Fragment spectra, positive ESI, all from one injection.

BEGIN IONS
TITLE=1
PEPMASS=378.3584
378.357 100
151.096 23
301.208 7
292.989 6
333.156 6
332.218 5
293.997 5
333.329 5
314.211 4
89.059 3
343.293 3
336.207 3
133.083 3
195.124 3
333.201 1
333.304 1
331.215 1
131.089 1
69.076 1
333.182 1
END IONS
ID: Tentative composition C21H48NO4+. This scan alone may not settle the call. It comes off at 139 s.

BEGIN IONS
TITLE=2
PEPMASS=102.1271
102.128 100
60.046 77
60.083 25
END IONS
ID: Tentative composition C6H16N+. It comes off at 141 s.

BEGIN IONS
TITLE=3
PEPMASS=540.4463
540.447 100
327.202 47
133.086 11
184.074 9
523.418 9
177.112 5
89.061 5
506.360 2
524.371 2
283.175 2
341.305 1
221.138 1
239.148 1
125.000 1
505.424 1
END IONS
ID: Likely formula C28H58O8 ([M+NH4]+, ion C28H62NO8+). Confidence 0.82. It comes off at 144 s.
Peak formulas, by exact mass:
184.074 C9H12O4+•
327.202 C14H31O8+
523.418 C28H59O8+ (NH3 lost)
540.447 C28H62NO8+ (precursor)
Chance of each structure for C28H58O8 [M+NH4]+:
CCCCCCCCCCCCCCOCCOCCOCCOCCOCCOCCOCCO 41%
CCCCCCCCCCCCC(C)OCCOCCOCCOCCOCCOCCOCCO (in silico) 6%
none of these 53%

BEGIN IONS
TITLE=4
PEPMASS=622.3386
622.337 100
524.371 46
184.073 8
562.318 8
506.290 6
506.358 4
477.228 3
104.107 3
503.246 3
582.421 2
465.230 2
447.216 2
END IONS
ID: Neutral losses: C2H4O2 to 562.318. Low-mass fragments fit 104.107 C5H14NO+. It comes off at 145 s.

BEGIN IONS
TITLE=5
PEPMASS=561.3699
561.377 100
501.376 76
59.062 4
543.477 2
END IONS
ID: Formula candidates: C40H49O2+ 0.16. It comes off at 151 s.

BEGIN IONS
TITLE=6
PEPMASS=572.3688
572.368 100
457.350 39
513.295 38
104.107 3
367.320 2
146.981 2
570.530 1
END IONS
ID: Ion formula C28H56NNaO7P+; adduct and structure open. It comes off at 153 s.

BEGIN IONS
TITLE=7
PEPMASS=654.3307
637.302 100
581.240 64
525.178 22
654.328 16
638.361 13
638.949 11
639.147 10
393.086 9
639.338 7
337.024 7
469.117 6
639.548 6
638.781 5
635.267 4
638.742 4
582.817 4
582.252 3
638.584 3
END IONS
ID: Tentative composition C33H54NO8P2+. This spectrum alone may not be enough to confirm it. It comes off at 156 s.

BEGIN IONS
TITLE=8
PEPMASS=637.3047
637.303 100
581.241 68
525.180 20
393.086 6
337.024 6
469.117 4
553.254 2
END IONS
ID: Tentative composition C33H51O8P2+. This ion alone may not settle the call. Confidence 0.69. It comes off at 157 s.
Peak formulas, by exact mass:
337.024 C11H15O8P2+
393.086 C15H23O8P2+
469.117 C21H27O8P2+
525.180 C25H35O8P2+
581.241 C29H43O8P2+ (C4H8 lost)
637.303 C33H51O8P2+ (precursor)

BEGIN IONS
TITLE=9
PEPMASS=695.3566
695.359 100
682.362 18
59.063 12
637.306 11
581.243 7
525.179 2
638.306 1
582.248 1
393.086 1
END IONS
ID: Tentative composition C35H57N2O8P2+. This ion alone may not settle the call. It comes off at 158 s.

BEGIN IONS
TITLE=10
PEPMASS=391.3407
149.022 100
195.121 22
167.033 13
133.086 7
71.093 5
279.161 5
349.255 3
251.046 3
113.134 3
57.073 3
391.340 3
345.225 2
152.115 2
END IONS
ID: Ion formula C22H47O5+; adduct and structure open. This scan alone may not settle the call. It comes off at 159 s.

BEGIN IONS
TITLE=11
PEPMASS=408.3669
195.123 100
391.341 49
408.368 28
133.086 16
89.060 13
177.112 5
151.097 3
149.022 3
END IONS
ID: Tentatively 2-[2-[2-(2-tetradecoxyethoxy)ethoxy]ethoxy]ethanol, CCCCCCCCCCCCCCOCCOCCOCCOCCO or a related isomer (C22H46O5, [M+NH4]+). Class: Organooxygen compounds. Confidence 0.51. It comes off at 159 s.
Peak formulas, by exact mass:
195.123 C8H19O5+
391.341 C22H47O5+ (NH3 lost)
408.368 C22H50NO5+ (precursor)
Chance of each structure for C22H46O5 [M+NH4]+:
2-[2-[2-(2-tetradecoxyethoxy)ethoxy]ethoxy]ethanol, CCCCCCCCCCCCCCOCCOCCOCCOCCO 51%
none of these 49%

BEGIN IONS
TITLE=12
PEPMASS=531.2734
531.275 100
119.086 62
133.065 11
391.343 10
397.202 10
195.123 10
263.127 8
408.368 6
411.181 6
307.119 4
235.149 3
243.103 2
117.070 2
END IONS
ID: Tentative composition C33H39O6+. This ion alone may not settle the call. Confidence 0.73. It comes off at 159 s.
Peak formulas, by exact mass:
119.086 C9H11+
133.065 C9H9O+
195.123 C8H19O5+
235.149 C18H19+
263.127 C15H19O4+
307.119 C16H19O6+
397.202 C24H29O5+
411.181 C24H27O6+
531.275 C33H39O6+ (precursor)

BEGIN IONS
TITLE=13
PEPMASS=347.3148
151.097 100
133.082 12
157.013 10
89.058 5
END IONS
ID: Tentatively 2-[2-(2-tetradecan-2-yloxyethoxy)ethoxy]ethanol, CCCCCCCCCCCCC(C)OCCOCCOCCO or a related isomer (C20H42O4, [M+H]+). Confidence 0.51. It comes off at 162 s.
Peak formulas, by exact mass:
151.097 C6H15O4+
Chance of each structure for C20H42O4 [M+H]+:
2-[2-(2-tetradecoxyethoxy)ethoxy]ethanol, CCCCCCCCCCCCCCOCCOCCOCCO 30%
2-[2-(2-tetradecan-2-yloxyethoxy)ethoxy]ethanol, CCCCCCCCCCCCC(C)OCCOCCOCCO 27%
2-[2-(2-tetradecan-5-yloxyethoxy)ethoxy]ethanol, CCCCCCCCCC(CCCC)OCCOCCOCCO 4%
2-[2-(2-tetradecan-7-yloxyethoxy)ethoxy]ethanol, CCCCCCCC(CCCCCC)OCCOCCOCCO 3%
none of these 36%

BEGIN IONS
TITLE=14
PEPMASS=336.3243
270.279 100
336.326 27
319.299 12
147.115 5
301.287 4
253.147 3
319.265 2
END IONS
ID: Tentative composition C22H42NO+. Confidence 0.76. It comes off at 165 s.
Peak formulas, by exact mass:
270.279 C17H36NO+ (C5H6 lost)
319.299 C22H39O+ (NH3 lost)
336.326 C22H42NO+ (precursor)

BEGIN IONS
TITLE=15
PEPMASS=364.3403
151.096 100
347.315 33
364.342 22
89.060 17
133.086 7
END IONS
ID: [M+NH4]+ of C20H42O4; probably 2-[2-(2-tetradecoxyethoxy)ethoxy]ethanol, CCCCCCCCCCCCCCOCCOCCOCCO or a near isomer. Class: Organooxygen compounds. Confidence 0.72. It comes off at 168 s.
Peak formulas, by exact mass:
151.096 C6H15O4+
347.315 C20H43O4+ (NH3 lost)
364.342 C20H46NO4+ (precursor)
Chance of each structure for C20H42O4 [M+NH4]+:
2-[2-(2-tetradecoxyethoxy)ethoxy]ethanol, CCCCCCCCCCCCCCOCCOCCOCCO 72%
none of these 28%

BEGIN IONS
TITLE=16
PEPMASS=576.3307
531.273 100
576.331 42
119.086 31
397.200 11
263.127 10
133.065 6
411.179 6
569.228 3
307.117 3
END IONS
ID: Neutral losses: C2H7N to 531.273. Low-mass fragments fit 119.086 C9H11+. Formula candidates: C35H46NO6+ 0.25. It comes off at 170 s.

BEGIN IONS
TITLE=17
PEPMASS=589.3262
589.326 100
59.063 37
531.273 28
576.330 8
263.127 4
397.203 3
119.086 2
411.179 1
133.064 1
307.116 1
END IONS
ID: Tentative composition C35H45N2O6+. This ion alone may not settle the call. It comes off at 171 s.

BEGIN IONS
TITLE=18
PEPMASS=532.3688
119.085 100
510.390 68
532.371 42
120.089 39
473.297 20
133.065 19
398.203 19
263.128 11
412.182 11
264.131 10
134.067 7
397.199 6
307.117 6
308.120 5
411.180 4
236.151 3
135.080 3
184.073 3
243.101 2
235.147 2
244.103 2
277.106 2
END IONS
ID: Neutral losses: C3H9N to 473.297. Low-mass fragments fit 119.085 C9H11+. It comes off at 173 s.

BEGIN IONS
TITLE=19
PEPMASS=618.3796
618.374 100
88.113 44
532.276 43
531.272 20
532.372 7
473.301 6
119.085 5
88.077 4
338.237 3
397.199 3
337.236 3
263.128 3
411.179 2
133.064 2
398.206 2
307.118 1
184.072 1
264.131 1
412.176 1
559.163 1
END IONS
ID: Low-mass fragments fit 119.085 C9H11+, 88.113 C5H14N+, 88.077 C4H10NO+. It comes off at 173 s.

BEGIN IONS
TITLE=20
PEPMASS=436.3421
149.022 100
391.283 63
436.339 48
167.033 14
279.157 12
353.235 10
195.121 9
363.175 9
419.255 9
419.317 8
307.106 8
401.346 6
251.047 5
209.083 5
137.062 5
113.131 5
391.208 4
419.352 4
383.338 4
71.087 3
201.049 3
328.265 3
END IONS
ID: Tentative composition C26H46NO4+. This scan alone may not settle the call. It comes off at 175 s.

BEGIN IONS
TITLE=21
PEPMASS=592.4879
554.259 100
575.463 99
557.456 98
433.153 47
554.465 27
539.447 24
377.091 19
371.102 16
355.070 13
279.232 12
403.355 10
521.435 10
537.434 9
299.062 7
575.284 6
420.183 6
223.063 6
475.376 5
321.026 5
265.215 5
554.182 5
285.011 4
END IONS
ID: Neutral losses: NH3 to 575.463, H2O + NH3 to 557.456. It comes off at 176 s.

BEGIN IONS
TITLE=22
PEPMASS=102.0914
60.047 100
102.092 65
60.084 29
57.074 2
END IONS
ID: Tentative composition C5H12NO+. It comes off at 179 s.

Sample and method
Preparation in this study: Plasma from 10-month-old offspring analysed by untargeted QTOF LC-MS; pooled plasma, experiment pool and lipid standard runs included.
Run type: pooled QC
Data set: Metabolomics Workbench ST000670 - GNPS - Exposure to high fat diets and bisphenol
